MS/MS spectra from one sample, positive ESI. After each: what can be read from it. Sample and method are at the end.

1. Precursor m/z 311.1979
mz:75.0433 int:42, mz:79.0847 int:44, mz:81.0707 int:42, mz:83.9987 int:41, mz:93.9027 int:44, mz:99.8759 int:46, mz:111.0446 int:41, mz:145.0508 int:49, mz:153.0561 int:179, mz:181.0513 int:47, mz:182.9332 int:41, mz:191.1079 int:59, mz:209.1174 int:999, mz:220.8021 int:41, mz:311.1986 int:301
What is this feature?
The ion is C19H28NaO2+. Another ion of the same compound would help confirm this. Much of the strong signal is not assigned to this ion. Retention time: 9.6 min.

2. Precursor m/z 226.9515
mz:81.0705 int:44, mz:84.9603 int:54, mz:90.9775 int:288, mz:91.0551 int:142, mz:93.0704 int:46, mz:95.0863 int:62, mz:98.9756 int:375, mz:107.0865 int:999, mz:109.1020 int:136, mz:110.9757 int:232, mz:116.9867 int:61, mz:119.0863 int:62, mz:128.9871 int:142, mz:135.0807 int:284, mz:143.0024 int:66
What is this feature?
Probably not a sample metabolite as such: salt cluster ion, C3H3O6Na4+. This scan alone may not settle the call. Retention time: 9.6 min.

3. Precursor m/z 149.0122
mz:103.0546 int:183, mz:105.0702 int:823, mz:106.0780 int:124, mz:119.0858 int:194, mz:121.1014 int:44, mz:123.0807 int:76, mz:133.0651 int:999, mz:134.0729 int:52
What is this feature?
Reads as inorganic or metal-containing ion. This scan alone may not settle the call. Retention time: 9.7 min.

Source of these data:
Acquired on: Thermo Fusion
Material: metabolite standards
Run type: standard
Dataset: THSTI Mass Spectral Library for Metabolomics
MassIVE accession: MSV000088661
